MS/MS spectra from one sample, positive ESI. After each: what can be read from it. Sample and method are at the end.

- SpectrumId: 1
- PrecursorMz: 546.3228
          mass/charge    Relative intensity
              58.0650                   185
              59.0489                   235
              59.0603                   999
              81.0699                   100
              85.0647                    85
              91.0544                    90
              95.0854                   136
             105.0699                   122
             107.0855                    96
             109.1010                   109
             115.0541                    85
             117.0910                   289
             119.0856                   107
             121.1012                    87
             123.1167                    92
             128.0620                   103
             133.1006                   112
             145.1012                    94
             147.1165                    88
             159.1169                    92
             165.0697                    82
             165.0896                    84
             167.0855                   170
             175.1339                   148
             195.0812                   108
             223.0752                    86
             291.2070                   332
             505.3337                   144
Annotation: Fragments with one fitting formula: 117.0910 C6H13O2+, 95.0854 C7H11+, 59.0603 C2H7N2+, 59.0489 C3H7O+, 58.0650 C3H8N+. Formula: undetermined. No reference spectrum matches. tR 12.4 min.

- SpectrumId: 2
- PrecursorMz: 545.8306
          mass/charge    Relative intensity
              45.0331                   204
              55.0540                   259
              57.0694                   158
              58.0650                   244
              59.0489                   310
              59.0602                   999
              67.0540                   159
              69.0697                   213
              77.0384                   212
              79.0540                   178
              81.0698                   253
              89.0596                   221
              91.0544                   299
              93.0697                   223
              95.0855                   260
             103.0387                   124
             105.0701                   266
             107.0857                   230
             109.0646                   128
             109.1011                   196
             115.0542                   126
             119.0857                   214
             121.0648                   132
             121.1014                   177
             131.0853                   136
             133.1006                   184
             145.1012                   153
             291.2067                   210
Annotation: Fragments with one fitting formula: 105.0701 C8H9+, 95.0855 C7H11+, 91.0544 C7H7+, 59.0602 C2H7N2+, 59.0489 C3H7O+. Possible markers: 91.0544 (benzyl or tropylium). Formula: undetermined. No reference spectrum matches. tR 12.4 min.

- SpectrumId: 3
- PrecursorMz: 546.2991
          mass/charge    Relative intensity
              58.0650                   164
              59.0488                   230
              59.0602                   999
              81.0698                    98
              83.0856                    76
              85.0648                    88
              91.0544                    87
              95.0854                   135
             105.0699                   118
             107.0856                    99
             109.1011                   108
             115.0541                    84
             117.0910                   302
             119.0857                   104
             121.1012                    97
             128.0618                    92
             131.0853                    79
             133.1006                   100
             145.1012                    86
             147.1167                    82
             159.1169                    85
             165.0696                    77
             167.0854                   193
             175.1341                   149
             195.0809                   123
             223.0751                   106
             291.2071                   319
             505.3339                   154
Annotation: Fragments with one fitting formula: 117.0910 C6H13O2+, 95.0854 C7H11+, 59.0602 C2H7N2+, 59.0488 C3H7O+, 58.0650 C3H8N+. Ranked ion formulas (unconfirmed): C29H44N3O5S+ (score 0.12, explains 87%). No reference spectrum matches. tR 12.4 min.

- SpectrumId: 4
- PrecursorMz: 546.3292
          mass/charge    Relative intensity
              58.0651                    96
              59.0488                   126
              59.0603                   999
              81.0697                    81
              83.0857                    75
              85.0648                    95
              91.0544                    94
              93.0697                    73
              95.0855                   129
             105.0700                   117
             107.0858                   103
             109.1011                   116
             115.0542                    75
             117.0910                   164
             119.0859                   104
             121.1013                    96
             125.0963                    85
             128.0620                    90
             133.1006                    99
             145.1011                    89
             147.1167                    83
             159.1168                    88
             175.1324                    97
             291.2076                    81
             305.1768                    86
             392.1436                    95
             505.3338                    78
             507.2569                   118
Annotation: Fragments with one fitting formula: 117.0910 C6H13O2+, 105.0700 C8H9+, 95.0855 C7H11+, 59.0603 C2H7N2+, 59.0488 C3H7O+. Formula: undetermined. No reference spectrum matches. tR 12.5 min.

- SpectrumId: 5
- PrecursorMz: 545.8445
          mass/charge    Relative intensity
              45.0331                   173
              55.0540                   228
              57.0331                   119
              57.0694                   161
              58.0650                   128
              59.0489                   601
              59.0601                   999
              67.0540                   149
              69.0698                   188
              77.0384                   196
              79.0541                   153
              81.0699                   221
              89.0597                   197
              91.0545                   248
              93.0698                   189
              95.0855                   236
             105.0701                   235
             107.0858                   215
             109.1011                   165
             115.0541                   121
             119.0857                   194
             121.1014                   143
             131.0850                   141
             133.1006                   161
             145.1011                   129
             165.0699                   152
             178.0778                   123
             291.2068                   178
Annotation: Fragments with one fitting formula: 105.0701 C8H9+, 95.0855 C7H11+, 91.0545 C7H7+, 59.0601 C2H7N2+, 59.0489 C3H7O+. Possible markers: 91.0545 (benzyl or tropylium). Formula: undetermined. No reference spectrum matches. tR 12.4 min.

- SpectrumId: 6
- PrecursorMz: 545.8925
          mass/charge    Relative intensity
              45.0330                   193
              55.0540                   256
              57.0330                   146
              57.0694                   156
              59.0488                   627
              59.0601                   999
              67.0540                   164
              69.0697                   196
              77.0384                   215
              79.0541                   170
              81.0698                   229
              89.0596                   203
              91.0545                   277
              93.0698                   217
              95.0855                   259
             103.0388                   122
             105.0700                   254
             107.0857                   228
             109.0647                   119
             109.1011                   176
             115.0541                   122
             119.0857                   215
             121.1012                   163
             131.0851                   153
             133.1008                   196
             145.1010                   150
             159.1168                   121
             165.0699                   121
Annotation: Fragments with one fitting formula: 95.0855 C7H11+, 91.0545 C7H7+, 59.0601 C2H7N2+, 59.0488 C3H7O+, 55.0540 C4H7+. Possible markers: 91.0545 (benzyl or tropylium). Formula: undetermined. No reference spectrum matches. tR 12.5 min.

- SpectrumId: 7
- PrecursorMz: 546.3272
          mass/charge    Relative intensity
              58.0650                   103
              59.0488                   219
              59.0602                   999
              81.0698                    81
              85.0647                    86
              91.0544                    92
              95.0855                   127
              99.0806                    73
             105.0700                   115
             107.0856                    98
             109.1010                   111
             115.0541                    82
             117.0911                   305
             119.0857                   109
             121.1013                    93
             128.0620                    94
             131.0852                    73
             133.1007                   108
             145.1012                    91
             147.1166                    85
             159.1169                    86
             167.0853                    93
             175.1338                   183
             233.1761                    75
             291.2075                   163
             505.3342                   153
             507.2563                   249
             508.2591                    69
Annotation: Fragments with one fitting formula: 117.0911 C6H13O2+, 105.0700 C8H9+, 95.0855 C7H11+, 59.0602 C2H7N2+, 59.0488 C3H7O+. Formula: undetermined. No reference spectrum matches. tR 12.5 min.

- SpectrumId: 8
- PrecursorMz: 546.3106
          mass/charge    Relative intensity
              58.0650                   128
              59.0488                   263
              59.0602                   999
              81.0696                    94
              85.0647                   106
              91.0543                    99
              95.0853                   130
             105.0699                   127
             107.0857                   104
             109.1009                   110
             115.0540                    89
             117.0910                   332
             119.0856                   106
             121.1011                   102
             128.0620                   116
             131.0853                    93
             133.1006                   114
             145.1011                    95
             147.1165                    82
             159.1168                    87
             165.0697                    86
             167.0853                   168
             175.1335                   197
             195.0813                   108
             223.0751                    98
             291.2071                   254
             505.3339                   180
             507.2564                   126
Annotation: Fragments with one fitting formula: 117.0910 C6H13O2+, 95.0853 C7H11+, 59.0602 C2H7N2+, 59.0488 C3H7O+, 58.0650 C3H8N+. Formula: undetermined. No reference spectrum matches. tR 12.4 min.

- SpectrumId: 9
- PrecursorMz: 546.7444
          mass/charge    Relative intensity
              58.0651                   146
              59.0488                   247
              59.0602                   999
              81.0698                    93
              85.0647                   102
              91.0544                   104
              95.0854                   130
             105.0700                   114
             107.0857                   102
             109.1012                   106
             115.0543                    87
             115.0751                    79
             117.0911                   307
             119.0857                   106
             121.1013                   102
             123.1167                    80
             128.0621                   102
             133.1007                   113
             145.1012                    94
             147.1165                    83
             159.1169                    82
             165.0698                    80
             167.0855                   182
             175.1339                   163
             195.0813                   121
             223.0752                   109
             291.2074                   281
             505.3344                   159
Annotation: Fragments with one fitting formula: 117.0911 C6H13O2+, 95.0854 C7H11+, 59.0602 C2H7N2+, 59.0488 C3H7O+, 58.0651 C3H8N+. Formula: undetermined. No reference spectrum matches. tR 12.4 min.

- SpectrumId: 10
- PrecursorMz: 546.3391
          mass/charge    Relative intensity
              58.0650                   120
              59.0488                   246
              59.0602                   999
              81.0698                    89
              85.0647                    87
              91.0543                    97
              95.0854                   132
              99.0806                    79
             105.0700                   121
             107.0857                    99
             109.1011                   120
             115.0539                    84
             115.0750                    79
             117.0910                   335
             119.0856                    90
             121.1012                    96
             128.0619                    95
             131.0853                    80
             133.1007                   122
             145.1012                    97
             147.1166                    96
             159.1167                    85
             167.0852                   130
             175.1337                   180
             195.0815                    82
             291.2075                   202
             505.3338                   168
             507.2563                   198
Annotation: Fragments with one fitting formula: 117.0910 C6H13O2+, 105.0700 C8H9+, 95.0854 C7H11+, 59.0602 C2H7N2+, 59.0488 C3H7O+. Ranked ion formulas (unconfirmed): C27H52N3O4S2+ (score 0.17, explains 80%). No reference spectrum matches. tR 12.5 min.

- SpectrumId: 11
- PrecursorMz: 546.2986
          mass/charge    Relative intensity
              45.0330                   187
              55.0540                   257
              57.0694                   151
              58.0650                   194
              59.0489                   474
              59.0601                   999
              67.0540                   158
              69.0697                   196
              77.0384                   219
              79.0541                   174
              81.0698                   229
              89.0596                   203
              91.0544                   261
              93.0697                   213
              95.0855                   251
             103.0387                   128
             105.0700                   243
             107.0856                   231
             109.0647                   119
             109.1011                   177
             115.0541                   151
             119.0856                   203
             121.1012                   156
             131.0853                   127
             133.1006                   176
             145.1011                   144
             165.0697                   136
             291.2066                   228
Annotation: Fragments with one fitting formula: 95.0855 C7H11+, 91.0544 C7H7+, 59.0601 C2H7N2+, 59.0489 C3H7O+, 55.0540 C4H7+. Possible markers: 91.0544 (benzyl or tropylium). Formula: undetermined. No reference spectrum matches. tR 12.4 min.

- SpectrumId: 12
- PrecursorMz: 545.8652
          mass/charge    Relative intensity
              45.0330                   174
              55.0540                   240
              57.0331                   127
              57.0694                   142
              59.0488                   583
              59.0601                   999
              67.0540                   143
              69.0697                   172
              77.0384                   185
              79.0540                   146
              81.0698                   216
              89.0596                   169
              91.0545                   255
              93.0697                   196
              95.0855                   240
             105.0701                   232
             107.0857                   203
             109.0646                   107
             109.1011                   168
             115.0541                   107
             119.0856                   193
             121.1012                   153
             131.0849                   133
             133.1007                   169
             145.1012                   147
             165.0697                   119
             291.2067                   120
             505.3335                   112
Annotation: Fragments with one fitting formula: 95.0855 C7H11+, 91.0545 C7H7+, 59.0601 C2H7N2+, 59.0488 C3H7O+, 55.0540 C4H7+. Possible markers: 91.0545 (benzyl or tropylium). Formula: undetermined. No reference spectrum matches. tR 12.5 min.

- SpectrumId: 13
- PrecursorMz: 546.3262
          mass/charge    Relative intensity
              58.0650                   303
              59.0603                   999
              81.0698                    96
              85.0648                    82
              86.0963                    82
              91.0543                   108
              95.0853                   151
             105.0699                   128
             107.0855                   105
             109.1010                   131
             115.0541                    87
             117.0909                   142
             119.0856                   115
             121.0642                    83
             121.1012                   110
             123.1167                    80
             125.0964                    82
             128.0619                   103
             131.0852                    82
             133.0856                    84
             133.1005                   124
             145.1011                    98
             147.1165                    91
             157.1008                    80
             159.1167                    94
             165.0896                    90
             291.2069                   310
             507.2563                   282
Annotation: Fragments with one fitting formula: 117.0909 C6H13O2+, 109.1010 C8H13+, 95.0853 C7H11+, 59.0603 C2H7N2+, 58.0650 C3H8N+. Formula: undetermined. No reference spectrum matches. tR 12.4 min.

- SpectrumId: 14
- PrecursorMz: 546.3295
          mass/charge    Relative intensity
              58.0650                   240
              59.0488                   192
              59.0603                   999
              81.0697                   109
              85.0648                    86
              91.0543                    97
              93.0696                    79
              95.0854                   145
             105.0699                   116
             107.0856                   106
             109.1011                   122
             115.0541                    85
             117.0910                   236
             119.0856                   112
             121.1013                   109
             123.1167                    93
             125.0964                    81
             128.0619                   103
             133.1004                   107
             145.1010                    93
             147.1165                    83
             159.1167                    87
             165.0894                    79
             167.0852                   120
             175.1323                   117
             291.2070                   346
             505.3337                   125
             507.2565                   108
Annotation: Fragments with one fitting formula: 117.0910 C6H13O2+, 95.0854 C7H11+, 59.0603 C2H7N2+, 59.0488 C3H7O+, 58.0650 C3H8N+. Formula: undetermined. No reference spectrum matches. tR 12.4 min.

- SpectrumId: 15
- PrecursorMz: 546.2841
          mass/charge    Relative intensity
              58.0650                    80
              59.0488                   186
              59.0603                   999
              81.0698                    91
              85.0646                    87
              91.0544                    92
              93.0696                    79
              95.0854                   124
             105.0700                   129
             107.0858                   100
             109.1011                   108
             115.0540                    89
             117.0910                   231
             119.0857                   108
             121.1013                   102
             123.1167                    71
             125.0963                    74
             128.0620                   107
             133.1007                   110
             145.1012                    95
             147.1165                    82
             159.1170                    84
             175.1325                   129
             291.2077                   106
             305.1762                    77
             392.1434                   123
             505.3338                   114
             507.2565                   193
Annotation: Fragments with one fitting formula: 117.0910 C6H13O2+, 105.0700 C8H9+, 95.0854 C7H11+, 59.0603 C2H7N2+, 59.0488 C3H7O+. Ranked ion formulas (unconfirmed): C25H44N3O8S+ (score 0.15, explains 81%). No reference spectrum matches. tR 12.5 min.

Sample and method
Species named by the depositors: Water
Method: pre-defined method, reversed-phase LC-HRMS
Material: river water passive sampler extract
